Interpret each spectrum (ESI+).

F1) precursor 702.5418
strong (>30%): 184.0727 [C5H15NO4P+]
medium (5-30%): 95.0888 111.1192 133.0862 167.0654 175.1533 223.0651 254.2489 267.2551 283.1835 311.2517 339.2896 [C21H39O3+] 340.2939 360.0345 364.2532 372.1111 429.0703 700.4696
Annotation: Tentative composition C39H77NO7P+. Class: Glycerophospholipids. RT 426 s.

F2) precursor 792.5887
strong (>30%): 184.0732 [C5H15NO4P+]
medium (5-30%): 146.9818 185.0771 611.5040 735.4913
weak (<5%): 125.0038 186.0782 589.5170 651.5281 792.5897 [C46H83NO7P+ (precursor)]
Annotation: Ion C46H83NO7P+, likely [M+H-H2O]+ of C46H84NO8P; structure open. Class: Glycerophospholipids. RT 404 s.

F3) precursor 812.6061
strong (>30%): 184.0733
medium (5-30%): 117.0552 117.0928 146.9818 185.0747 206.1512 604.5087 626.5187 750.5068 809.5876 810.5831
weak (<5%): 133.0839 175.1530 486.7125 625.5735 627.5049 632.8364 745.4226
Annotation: Tentatively the lipid PC 38:4 (C46H84NO8P, [M+H]+). What was isolated is the M+2 isotope of that ion. RT 469 s.

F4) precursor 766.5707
strong (>30%): 184.0732 [C5H15NO4P+] 185.0770
medium (5-30%): 186.0782
weak (<5%): 146.9823 187.0825 764.5986
Annotation: Tentative composition C44H81NO7P+. A better scan would help confirm this. RT 415 s.

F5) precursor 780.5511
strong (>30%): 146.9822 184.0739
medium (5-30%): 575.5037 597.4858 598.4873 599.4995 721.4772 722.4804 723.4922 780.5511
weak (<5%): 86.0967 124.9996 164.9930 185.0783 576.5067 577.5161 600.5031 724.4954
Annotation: Tentative composition C42H80NNaO8P+. RT 386 s.

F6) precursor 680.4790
strong (>30%): 495.2644 [C30H40O4P+] 551.3313 607.3877 [C38H56O4P+]
medium (5-30%): 184.0718 197.1369 250.2545 264.2727 278.2856 282.2799 439.2011 [C26H32O4P+] 493.9797 496.2661 552.3307 608.3959 [C38H57O4P+•] 608.4957 663.4507 [C42H64O4P+] 663.6866 677.4859
Annotation: [M+NH4]+ of C42H63O4P, probably Tris(2,4-di-tert-butylphenyl)phosphate, CC(C)(C)c1ccc(OP(=O)(Oc2ccc(C(C)(C)C)cc2C(C)(C)C)Oc2ccc(C(C)(C)C)cc2C(C)(C)C)c(C(C)(C)C)c1. RT 450 s.
Possible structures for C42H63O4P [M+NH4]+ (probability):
  Tris(2,4-di-tert-butylphenyl)phosphate, CC(C)(C)c1ccc(OP(=O)(Oc2ccc(C(C)(C)C)cc2C(C)(C)C)Oc2ccc(C(C)(C)C)cc2C(C)(C)C)c(C(C)(C)C)c1, p=77%
  not listed, p=23%

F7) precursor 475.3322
strong (>30%): 258.1850 [C17H24NO+]
medium (5-30%): 215.1297 216.1394 228.1407 242.1541 [C16H20NO+] 259.1880 275.1515
weak (<5%): 176.1067 187.1077 188.1063 [C12H14NO+] 189.1194 213.1533 229.1422 230.1252 230.1556 243.1616 247.1223 276.1563
Annotation: Tentative composition C31H43N2O2+. A better scan would help confirm this. RT 405 s.

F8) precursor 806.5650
strong (>30%): 146.9830 [C4H4O4P+] 184.0726 [C5H15NO4P+]
medium (5-30%): 95.0868 137.1301 164.9909 185.0786 441.2295 601.5204 [C42H67NO+•] 603.5370 [C42H69NO+•] 623.4975 [C34H72O7P+] 624.4996 625.5179 [C41H69O4+] 626.5198 747.4984 748.4960 749.5046 750.5226 806.5652 [C46H81NO8P+ (precursor)]
Annotation: Ion C46H81NO8P+, likely [M+H]+ of C46H80NO8P; structure open. Class: Glycerophospholipids. RT 443 s.

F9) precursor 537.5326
strong (>30%): 282.2775 [C18H36NO+]
medium (5-30%): 121.0991 152.1532 200.1963 254.2456 264.2728 281.2937 [C18H37N2+] 283.2806 284.2847 299.3047 [C18H39N2O+]
weak (<5%): 80.9479 224.2296 280.2624 300.3022 329.3223
Annotation: [M+H]+ of C34H68N2O2; a weak lead is N-[2-(hexadecanoylamino)ethyl]hexadecanamide, CCCCCCCCCCCCCCCC(=O)NCCNC(=O)CCCCCCCCCCCCCCC or something close to it. A better scan would help confirm this. RT 451 s.
Possible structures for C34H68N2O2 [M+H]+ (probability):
  N-[2-(hexadecanoylamino)ethyl]hexadecanamide, CCCCCCCCCCCCCCCC(=O)NCCNC(=O)CCCCCCCCCCCCCCC, p=68%
  not listed, p=32%

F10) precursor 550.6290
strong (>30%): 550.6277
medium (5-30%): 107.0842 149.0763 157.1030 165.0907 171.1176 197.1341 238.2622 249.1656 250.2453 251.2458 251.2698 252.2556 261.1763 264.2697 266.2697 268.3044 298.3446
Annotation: Tentative composition C38H80N+. A better scan would help confirm this. RT 468 s.

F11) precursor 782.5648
strong (>30%): 146.9821 184.0738 [C5H15NO4P+]
medium (5-30%): 575.5030 [C37H67O4+] 577.5173 [C37H69O4+] 597.4842 599.4995 721.4770 723.4911 780.5496 782.5641 [C44H81NO8P+ (precursor)]
weak (<5%): 86.0968 164.9925 185.0759 578.5240 598.4899 600.5023 722.4814 724.4969
Annotation: Tentative composition C44H81NO8P+. RT 410 s.

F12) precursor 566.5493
strong (>30%): 264.2675 [C18H34N+] 282.2813 292.2986 [C20H38N+]
medium (5-30%): 95.0788 108.0922 175.1425 236.2359 [C16H30N+] 252.2714 254.2384 265.2735 266.9135 280.2656 283.2766 293.2970 310.2723 [C19H36NO2+] 310.3070 313.1729 322.3131
Annotation: Ion C36H72NO3+, likely [M+H]+ of C36H71NO3; structure open. A better scan would help confirm this. RT 471 s.

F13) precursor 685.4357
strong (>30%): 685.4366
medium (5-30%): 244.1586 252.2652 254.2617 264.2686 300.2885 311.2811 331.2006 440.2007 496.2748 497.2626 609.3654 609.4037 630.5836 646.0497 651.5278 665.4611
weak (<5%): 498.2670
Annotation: Tentative composition C42H63NaO4P+. Another ion of the same compound would help confirm this. RT 450 s.

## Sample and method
Source: Mus musculus
Acquired on: impact
Material: feces
Genotype: ApoE knockout
Project: ApoE-Knockout Mice Hypoxia Antibiotics
Keywords: Fecal, Mouse, Hypoxia
